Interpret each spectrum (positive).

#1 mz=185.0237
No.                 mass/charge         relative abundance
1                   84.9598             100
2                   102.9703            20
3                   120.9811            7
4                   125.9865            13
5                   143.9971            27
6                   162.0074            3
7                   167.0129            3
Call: Likely calcium adduct ion: CaC5H9N2O3+. Confidence 0.93. It comes off at 0.4 min.

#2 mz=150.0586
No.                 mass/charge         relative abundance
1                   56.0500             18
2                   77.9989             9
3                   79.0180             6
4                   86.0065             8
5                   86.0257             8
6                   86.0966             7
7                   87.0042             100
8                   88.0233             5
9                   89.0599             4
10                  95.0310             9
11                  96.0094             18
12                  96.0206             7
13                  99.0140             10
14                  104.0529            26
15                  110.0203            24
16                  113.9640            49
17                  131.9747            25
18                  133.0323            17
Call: The ion is C5H12NO2S+. Some main peaks are unassigned, so the spectrum may be mixed. It comes off at 0.3 min.

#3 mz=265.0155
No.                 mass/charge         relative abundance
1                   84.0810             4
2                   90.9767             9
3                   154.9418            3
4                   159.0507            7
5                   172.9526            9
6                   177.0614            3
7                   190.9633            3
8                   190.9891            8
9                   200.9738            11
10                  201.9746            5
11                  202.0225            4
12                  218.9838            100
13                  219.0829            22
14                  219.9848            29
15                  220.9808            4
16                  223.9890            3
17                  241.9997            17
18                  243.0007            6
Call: Reads as inorganic or metal-containing ion. Confidence 0.80. It comes off at 0.4 min.

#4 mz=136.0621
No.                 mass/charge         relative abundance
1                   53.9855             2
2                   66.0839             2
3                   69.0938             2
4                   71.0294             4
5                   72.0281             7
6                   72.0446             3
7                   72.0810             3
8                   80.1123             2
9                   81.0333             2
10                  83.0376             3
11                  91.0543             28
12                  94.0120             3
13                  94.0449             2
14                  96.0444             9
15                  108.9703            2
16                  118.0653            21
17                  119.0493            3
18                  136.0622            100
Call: Tentative composition C5H6N5+. It comes off at 0.4 min.

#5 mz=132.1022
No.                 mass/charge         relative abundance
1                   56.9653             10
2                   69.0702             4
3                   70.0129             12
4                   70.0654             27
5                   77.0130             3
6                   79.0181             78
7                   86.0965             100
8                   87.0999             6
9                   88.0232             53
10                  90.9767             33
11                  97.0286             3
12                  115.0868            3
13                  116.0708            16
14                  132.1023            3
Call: C6H14NO2+; most likely C6H13NO2 as [M+H]+. No structure assigned. Some main peaks are unassigned, so the spectrum may be mixed. It comes off at 0.4 min.

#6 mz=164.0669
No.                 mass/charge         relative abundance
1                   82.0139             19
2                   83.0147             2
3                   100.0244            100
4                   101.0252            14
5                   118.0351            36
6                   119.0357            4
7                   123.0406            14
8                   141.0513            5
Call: Likely magnesium adduct ion: MgC6H10N3O+. Confidence 0.56. It comes off at 0.4 min.

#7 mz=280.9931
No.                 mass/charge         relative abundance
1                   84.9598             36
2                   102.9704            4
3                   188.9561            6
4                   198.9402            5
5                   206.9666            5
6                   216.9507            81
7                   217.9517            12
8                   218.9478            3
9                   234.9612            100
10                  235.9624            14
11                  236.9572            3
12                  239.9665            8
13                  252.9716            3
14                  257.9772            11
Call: Reads as inorganic or metal-containing ion. Confidence 0.80. It comes off at 0.4 min.

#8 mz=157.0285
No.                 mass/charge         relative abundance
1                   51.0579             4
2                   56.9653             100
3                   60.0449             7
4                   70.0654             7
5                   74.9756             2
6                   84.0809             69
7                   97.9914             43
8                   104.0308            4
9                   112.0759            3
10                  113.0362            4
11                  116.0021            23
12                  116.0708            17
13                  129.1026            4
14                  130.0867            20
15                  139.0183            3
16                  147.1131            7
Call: Small ions: 60.0449 C2H6NO+. No formula scored well. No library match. It comes off at 0.4 min.

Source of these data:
Species: Staphylococcus aureus
Acquired on: Q Exactive
Study design: Exometabolomics of Staphylococcus aureus USA300 grown in two media, RPMI with 10% LB and cation-adjusted Mueller-Hinton broth.
Preparation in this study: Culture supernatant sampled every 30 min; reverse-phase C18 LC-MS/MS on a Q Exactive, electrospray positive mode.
Material: culture supernatant
Strain: USA300
Method: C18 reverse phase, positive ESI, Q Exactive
Time: 60 min
Medium: RPMI + 10% LB
Title: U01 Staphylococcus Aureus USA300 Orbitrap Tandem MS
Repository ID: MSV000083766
